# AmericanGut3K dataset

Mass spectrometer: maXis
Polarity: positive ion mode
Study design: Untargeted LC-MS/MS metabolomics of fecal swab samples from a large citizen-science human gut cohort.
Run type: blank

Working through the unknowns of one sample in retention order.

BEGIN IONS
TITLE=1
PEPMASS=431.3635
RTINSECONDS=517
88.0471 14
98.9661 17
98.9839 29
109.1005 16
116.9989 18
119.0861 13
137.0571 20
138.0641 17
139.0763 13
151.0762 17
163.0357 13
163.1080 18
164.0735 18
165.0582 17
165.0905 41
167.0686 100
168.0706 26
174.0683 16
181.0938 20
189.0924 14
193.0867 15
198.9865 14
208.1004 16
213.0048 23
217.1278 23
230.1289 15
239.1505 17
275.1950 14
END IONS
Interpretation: Small ions: 119.0861 C9H11+, 109.1005 C8H13+.

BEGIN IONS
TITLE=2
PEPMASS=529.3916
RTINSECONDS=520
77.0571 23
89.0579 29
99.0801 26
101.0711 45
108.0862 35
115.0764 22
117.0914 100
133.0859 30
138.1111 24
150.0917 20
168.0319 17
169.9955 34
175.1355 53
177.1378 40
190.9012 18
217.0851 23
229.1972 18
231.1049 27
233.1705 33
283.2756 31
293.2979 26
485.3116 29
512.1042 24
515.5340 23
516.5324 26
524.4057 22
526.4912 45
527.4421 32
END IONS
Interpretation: Tentative composition C33H53O5+. A better scan would help confirm this. Much of the strong signal is not assigned to this ion.

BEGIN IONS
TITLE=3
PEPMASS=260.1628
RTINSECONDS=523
90.9771 3
111.1196 4
135.0555 4
175.0620 15 C10H9NO2+•
176.0732 3
188.0714 7 C11H10NO2+ (C5H12 lost)
231.0234 3
260.1643 100 C16H22NO2+ (precursor)
END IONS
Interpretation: Likely formula C16H21NO2 ([M+H]+, ion C16H22NO2+).
Candidates for C16H21NO2 [M+H]+, with the chance of each: 2-heptyl-3-hydroxy-4(1H)-Quinolone, CCCCCCCc1nc2ccccc2c(O)c1O 0.23; something else 0.77

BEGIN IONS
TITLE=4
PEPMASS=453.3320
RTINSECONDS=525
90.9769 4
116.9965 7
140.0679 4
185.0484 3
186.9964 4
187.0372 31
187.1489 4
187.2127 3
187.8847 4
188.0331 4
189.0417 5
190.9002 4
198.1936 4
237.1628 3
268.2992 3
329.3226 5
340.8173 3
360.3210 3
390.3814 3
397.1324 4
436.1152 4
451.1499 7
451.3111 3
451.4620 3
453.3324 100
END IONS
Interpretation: Tentative composition C28H46NaO3+. Another ion of the same compound would help confirm this.

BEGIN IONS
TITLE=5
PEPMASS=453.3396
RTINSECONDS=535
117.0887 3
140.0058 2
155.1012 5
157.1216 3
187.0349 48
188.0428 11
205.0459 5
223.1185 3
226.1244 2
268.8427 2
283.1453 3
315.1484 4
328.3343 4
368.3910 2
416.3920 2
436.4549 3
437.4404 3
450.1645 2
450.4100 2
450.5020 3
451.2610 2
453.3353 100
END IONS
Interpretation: Tentative composition C30H45O3+. A better scan would help confirm this.

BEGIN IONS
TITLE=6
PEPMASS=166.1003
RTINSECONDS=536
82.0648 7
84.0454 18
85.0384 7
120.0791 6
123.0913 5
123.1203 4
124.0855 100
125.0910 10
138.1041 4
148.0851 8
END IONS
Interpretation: Unassigned.

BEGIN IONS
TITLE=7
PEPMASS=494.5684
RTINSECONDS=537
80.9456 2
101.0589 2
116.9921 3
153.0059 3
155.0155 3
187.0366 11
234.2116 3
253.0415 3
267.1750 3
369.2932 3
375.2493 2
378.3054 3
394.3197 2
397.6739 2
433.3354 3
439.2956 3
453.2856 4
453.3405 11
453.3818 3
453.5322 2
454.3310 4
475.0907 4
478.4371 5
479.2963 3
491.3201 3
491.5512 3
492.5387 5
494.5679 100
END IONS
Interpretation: Tentative composition C34H72N+. A better scan would help confirm this.

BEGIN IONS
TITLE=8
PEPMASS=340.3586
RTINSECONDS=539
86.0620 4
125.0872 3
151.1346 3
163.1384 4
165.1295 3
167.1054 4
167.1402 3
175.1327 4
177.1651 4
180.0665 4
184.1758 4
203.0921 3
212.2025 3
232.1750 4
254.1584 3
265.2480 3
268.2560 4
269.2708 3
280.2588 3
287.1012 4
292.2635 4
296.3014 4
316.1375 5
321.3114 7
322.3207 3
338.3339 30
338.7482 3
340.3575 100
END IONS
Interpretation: Tentative composition C22H46NO+. A better scan would help confirm this.
